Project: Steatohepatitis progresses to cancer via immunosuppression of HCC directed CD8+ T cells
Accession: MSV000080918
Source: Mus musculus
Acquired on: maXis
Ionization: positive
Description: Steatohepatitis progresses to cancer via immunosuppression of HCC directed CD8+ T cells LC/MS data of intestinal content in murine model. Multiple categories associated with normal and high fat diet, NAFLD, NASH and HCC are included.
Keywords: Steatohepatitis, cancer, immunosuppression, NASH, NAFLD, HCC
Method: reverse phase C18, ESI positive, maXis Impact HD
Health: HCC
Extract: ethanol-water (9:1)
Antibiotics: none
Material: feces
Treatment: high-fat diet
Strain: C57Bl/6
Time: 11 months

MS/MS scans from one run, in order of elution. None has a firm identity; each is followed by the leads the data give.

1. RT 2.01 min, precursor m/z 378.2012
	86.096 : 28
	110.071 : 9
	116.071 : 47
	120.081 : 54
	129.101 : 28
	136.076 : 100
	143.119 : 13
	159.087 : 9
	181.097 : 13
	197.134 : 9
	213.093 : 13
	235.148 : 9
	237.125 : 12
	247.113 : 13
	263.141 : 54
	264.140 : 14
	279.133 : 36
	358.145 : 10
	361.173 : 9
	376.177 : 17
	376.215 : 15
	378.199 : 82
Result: Ion C19H28N3O5+, likely [M+H]+ of C19H27N3O5; structure open. This scan alone may not settle the call. (p = 0.92).
Peak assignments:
  378.199 C19H28N3O5+ precursor
  361.173 C19H25N2O5+ (NH3 lost)
  279.133 C14H19N2O4+ (C5H9NO lost)
  263.141 C17H17N3+•
  235.148 C18H19+ (CH9N3O5 lost)
  181.097 C9H13N2O2+ (C10H15NO3 lost)
  136.076 C8H10NO+
  120.081 C8H10N+
  110.071 C5H8N3+
  86.096 C5H12N+
Candidates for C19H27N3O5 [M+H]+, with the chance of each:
  0.12 Val-Tyr-Pro, CC(C)C(N)C(=O)NC(Cc1ccc(O)cc1)C(=O)N1CCCC1C(=O)O
  0.04 Tyr-Val-Pro, CC(C)C(NC(=O)C(N)Cc1ccc(O)cc1)C(=O)N1CCCC1C(=O)O
  0.84 none of these

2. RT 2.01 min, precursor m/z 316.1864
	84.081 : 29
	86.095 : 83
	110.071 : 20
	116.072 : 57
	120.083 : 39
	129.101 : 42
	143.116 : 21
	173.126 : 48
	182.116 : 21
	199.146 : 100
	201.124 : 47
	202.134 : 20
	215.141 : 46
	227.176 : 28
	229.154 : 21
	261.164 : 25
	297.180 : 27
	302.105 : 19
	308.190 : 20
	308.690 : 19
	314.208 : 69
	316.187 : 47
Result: Composition C14H26N3O5+; not identified further. This scan alone may not settle the call.

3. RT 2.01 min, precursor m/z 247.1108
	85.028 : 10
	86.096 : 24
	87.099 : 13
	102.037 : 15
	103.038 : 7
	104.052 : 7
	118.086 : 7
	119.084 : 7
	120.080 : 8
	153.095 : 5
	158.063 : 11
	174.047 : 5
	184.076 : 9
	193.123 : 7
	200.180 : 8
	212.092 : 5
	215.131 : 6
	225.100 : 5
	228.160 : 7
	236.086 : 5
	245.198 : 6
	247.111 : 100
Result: Low-mass fragments fit 118.086 C5H12NO2+, 86.096 C5H12N+, 85.028 C4H5O2+.

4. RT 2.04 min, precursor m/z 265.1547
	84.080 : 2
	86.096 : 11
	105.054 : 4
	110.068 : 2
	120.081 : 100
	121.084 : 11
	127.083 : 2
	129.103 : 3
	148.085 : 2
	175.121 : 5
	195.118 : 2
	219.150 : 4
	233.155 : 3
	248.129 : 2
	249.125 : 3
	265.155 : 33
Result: Ion C14H21N2O3+, likely [M+H]+ of C14H20N2O3; structure open. This scan alone may not settle the call. (p = 0.78).
Peak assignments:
  265.155 C14H21N2O3+ precursor
  120.081 C8H10N+ (C6H11NO3 lost)
  86.096 C5H12N+ (C9H9NO3 lost)

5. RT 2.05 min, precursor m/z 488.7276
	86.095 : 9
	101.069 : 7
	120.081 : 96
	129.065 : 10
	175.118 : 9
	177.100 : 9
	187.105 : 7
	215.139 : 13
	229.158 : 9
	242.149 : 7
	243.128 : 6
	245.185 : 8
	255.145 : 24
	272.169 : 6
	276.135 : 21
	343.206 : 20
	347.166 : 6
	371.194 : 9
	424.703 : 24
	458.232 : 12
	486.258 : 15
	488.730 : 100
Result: Low-mass fragments fit 129.065 C5H9N2O2+, 120.081 C8H10N+.

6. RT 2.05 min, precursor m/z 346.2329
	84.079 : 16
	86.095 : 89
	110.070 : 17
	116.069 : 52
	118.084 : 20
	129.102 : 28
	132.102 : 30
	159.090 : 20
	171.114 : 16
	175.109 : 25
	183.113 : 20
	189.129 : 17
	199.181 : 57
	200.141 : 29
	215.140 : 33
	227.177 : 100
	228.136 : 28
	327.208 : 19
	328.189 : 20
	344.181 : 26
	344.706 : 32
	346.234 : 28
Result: Composition C16H32N3O5+; not identified further. This scan alone may not settle the call.

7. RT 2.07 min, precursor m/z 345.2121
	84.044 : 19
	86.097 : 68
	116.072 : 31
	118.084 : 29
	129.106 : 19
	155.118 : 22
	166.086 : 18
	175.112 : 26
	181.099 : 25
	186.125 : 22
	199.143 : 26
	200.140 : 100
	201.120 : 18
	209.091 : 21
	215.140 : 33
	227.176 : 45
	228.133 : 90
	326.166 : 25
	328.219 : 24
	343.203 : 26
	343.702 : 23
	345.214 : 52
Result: Low-mass fragments fit 155.118 C8H15N2O+, 86.097 C5H12N+, 84.044 C4H6NO+.

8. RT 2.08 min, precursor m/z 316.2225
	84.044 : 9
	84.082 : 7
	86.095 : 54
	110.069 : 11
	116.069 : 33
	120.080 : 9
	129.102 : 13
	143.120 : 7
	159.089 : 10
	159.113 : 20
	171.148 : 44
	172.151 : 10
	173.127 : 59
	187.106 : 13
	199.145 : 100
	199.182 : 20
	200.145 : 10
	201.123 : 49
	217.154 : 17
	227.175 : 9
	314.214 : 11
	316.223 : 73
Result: Ion C15H30N3O4+, likely [M+H]+ of C15H29N3O4; structure open. This scan alone may not settle the call. (p = 0.73).
Peak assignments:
  316.223 C15H30N3O4+ precursor
  227.175 C12H23N2O2+ (C3H7NO2 lost)
  217.154 C10H21N2O3+ (C5H9NO lost)
  201.123 C9H17N2O3+ (C6H13NO lost)
  173.127 C8H17N2O2+ (C7H13NO2 lost)
  171.148 C9H19N2O+ (C6H11NO3 lost)
  159.113 C7H15N2O2+ (C8H15NO2 lost)
  129.102 C6H13N2O+ (C9H17NO3 lost)
  120.080 C8H10N+ (C7H20N2O4 lost)
  116.069 C5H10NO2+
  86.095 C5H12N+
  84.044 C4H6NO+

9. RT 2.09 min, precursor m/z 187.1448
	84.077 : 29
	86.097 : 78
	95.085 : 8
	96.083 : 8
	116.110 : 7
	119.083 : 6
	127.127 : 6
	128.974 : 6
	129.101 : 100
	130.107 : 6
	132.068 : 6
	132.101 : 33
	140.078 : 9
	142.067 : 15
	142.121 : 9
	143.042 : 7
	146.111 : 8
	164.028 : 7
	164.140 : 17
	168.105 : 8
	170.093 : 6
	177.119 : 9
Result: Ion C9H19N2O2+, likely [M+H]+ of C9H18N2O2; structure open. This scan alone may not settle the call. (p = 0.75).
Peak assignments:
  132.101 C6H14NO2+ (C3H5N lost)
  129.101 C6H13N2O+ (C3H6O lost)
  95.085 C7H11+ (C2H8N2O2 lost)
  86.097 C5H12N+ (C4H7NO2 lost)

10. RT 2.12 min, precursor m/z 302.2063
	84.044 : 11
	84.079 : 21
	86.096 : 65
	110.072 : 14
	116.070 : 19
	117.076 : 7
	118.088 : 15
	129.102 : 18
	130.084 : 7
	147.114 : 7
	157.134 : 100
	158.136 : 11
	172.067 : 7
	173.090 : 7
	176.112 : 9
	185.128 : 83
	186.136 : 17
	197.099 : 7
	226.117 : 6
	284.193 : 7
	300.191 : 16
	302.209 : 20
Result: Ion C14H28N3O4+, likely [M+H]+ of C14H27N3O4; structure open. (p = 0.88).
Peak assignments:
  302.209 C14H28N3O4+ precursor
  185.128 C9H17N2O2+ (C5H11NO2 lost)
  157.134 C8H17N2O+ (C6H11NO3 lost)
  129.102 C6H13N2O+ (C8H15NO3 lost)
  116.070 C5H10NO2+ (C9H18N2O2 lost)
  86.096 C5H12N+
  84.044 C4H6NO+
Candidates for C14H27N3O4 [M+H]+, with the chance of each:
  0.06 Ala-Ile-Val, CCC(C)C(NC(=O)C(C)N)C(=O)NC(C(=O)O)C(C)C
  0.04 Ala-Leu-Val, CC(C)CC(NC(=O)C(C)N)C(=O)NC(C(=O)O)C(C)C
  0.90 none of these

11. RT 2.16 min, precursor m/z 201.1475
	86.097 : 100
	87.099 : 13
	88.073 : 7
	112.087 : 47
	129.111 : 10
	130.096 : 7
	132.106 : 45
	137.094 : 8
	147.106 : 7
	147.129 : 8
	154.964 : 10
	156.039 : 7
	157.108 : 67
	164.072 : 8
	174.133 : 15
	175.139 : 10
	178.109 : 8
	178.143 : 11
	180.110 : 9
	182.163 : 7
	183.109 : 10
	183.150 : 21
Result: Unknown.

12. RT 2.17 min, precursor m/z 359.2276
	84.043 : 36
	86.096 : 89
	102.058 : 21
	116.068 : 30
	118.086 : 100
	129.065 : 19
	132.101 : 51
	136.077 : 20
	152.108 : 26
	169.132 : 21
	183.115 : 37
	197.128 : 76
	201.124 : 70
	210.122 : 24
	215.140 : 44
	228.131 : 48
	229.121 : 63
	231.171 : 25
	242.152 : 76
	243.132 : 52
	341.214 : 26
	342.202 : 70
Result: Tentative formulas, best first: C16H31N4O5+ (57% of fragment height). The first would be C16H30N4O5 as [M+H]+. If C16H31N4O5+: fragments: 342.202 C16H28N3O5+, 231.171 C11H23N2O3+, 197.128 C10H17N2O2+, 169.132 C9H17N2O+, 132.101 C6H14NO2+, 129.065 C5H9N2O2+, 118.086 C5H12NO2+, 86.096 C5H12N+.

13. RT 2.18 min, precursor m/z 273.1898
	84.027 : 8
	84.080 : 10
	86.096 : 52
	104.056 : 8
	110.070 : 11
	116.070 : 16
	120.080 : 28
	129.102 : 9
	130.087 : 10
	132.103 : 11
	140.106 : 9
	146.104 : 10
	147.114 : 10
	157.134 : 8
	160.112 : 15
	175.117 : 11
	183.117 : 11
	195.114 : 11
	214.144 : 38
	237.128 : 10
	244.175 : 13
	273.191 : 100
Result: Low-mass fragments fit 140.106 C8H14NO+, 129.102 C6H13N2O+, 116.070 C5H10NO2+, 86.096 C5H12N+, 84.080 C5H10N+.

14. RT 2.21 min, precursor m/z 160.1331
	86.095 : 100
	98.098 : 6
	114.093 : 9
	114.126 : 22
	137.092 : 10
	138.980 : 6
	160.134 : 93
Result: Composition C8H18NO2+; not identified further. This scan alone may not settle the call.

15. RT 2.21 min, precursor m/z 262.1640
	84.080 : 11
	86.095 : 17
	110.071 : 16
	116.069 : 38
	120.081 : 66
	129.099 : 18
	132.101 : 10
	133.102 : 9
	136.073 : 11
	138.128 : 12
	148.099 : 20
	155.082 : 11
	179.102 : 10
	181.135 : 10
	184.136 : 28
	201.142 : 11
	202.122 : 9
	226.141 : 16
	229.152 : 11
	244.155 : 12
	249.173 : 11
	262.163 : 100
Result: Best ion formula, uncertain: C12H24NO5+. This scan alone may not settle the call.

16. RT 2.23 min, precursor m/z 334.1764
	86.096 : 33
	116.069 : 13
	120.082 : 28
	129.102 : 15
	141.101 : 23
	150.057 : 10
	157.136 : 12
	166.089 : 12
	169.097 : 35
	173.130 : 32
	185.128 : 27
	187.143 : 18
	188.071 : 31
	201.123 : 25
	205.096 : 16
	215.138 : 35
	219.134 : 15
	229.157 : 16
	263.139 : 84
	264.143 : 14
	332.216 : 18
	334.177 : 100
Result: Tentatively Ala-Pro-Phe, CC(N)C(=O)N1CCCC1C(=O)NC(Cc1ccccc1)C(=O)O or a related isomer (C17H23N3O4, [M+H]+). (p = 0.66).
Peak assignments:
  334.177 C17H24N3O4+ precursor
  263.139 C14H19N2O3+ (C3H5NO lost)
  229.157 C16H21O+ (CH3N3O3 lost)
  219.134 C9H19N2O4+ (C8H5N lost)
  215.138 C10H19N2O3+ (C7H5NO lost)
  205.096 C11H13N2O2+ (C6H11NO2 lost)
  201.123 C9H17N2O3+ (C8H7NO lost)
  188.071 C11H10NO2+ (C6H14N2O2 lost)
  187.143 C9H19N2O2+ (C8H5NO2 lost)
  185.128 C9H17N2O2+ (C8H7NO2 lost)
  169.097 C8H13N2O2+ (C9H11NO2 lost)
  141.101 C7H13N2O+ (C10H11NO3 lost)
  129.102 C6H13N2O+
  86.096 C5H12N+
Candidates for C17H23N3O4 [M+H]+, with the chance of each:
  0.66 Ala-Pro-Phe, CC(N)C(=O)N1CCCC1C(=O)NC(Cc1ccccc1)C(=O)O
  0.34 none of these

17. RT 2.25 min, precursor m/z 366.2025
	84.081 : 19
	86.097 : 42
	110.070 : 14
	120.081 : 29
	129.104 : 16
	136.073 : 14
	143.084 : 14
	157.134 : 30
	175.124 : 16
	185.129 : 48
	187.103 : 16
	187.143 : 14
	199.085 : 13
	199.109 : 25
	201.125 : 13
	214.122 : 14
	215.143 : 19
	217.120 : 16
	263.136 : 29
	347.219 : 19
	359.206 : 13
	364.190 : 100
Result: Ion C18H28N3O5+, likely [M+H]+ of C18H27N3O5; structure open. This scan alone may not settle the call. (p = 0.75).
Peak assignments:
  217.120 C12H15N3O+•
  215.143 C15H19O+ (C3H9N3O4 lost)
  214.122 C14H16NO+ (C4H12N2O4 lost)
  201.125 C12H15N3+•
  199.109 C12H13N3+•
  187.143 C9H19N2O2+ (C9H9NO3 lost)
  185.129 C9H17N2O2+ (C9H11NO3 lost)
  157.134 C8H17N2O+
  120.081 C8H10N+
  86.097 C5H12N+
  84.081 C5H10N+
Candidates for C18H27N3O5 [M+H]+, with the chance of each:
  0.10 Leu-Ala-Tyr, CC(C)CC(N)C(=O)NC(C)C(=O)NC(Cc1ccc(O)cc1)C(=O)O
  0.07 Ile-Ala-Tyr, CCC(C)C(N)C(=O)NC(C)C(=O)NC(Cc1ccc(O)cc1)C(=O)O
  0.07 Ala-Leu-Tyr, CC(C)CC(NC(=O)C(C)N)C(=O)NC(Cc1ccc(O)cc1)C(=O)O
  0.04 Ala-Ile-Tyr, CCC(C)C(NC(=O)C(C)N)C(=O)NC(Cc1ccc(O)cc1)C(=O)O
  0.72 none of these

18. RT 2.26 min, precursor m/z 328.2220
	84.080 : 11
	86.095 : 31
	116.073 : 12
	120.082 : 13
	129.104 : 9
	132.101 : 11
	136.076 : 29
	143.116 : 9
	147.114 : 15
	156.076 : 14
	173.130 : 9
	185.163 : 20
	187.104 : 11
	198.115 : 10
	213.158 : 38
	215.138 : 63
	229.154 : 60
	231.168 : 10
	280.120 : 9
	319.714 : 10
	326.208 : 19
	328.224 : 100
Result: Composition C16H30N3O4+; not identified further. This scan alone may not settle the call.

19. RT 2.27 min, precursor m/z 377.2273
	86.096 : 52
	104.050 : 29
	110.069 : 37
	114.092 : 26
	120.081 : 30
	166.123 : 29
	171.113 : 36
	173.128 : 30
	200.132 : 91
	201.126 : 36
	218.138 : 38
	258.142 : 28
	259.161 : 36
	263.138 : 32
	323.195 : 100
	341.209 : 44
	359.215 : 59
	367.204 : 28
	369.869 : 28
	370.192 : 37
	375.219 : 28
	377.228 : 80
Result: Best ion formula, uncertain: C17H33N2O7+. This scan alone may not settle the call.

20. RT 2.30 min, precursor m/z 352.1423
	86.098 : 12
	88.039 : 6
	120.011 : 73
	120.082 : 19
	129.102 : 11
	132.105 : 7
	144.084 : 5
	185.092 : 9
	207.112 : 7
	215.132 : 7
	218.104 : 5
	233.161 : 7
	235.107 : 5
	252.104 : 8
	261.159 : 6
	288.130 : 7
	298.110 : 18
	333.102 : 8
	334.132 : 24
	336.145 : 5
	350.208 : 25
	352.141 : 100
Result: Ion C14H26NO7S+, likely [M+H]+ of C14H25NO7S; structure open. This scan alone may not settle the call. (p = 0.78).
Peak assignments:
  352.141 C14H26NO7S+ precursor
  334.132 C14H24NO6S+ (H2O lost)
  298.110 C14H20NO4S+ (3 H2O lost)
  252.104 C13H18NO2S+ (CH8O5 lost)
  144.084 C7H14NS+
  120.011 C3H6NO2S+
  88.039 C3H6NO2+

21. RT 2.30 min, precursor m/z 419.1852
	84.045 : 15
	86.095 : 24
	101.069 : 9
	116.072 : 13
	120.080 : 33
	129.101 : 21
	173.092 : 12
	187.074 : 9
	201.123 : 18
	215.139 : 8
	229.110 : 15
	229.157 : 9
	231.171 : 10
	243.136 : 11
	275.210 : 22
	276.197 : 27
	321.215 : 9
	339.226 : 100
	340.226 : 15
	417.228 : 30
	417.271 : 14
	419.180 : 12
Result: Losses from the precursor: SO3 to 339.226. Low-mass fragments fit 120.080 C8H10N+.

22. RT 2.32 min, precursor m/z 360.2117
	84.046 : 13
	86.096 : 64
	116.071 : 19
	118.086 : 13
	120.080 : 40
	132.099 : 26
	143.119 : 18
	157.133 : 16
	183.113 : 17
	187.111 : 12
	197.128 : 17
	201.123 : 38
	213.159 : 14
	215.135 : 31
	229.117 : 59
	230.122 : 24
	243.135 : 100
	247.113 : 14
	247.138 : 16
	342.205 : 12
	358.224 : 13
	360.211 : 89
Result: Ion C16H30N3O6+, likely [M+H]+ of C16H29N3O6; structure open. This scan alone may not settle the call. (p = 0.90).
Peak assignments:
  360.211 C16H30N3O6+ precursor
  229.117 C10H17N2O4+ (C6H13NO2 lost)
  213.159 C11H21N2O2+ (C5H9NO4 lost)
  201.123 C9H17N2O3+ (C7H13NO3 lost)
  197.128 C10H17N2O2+ (C6H13NO4 lost)
  187.111 C13H15O+ (C3H15N3O5 lost)
  183.113 C9H15N2O2+ (C7H15NO4 lost)
  157.133 C8H17N2O+
  120.080 C8H10N+
  118.086 C5H12NO2+
  116.071 C5H10NO2+
  86.096 C5H12N+
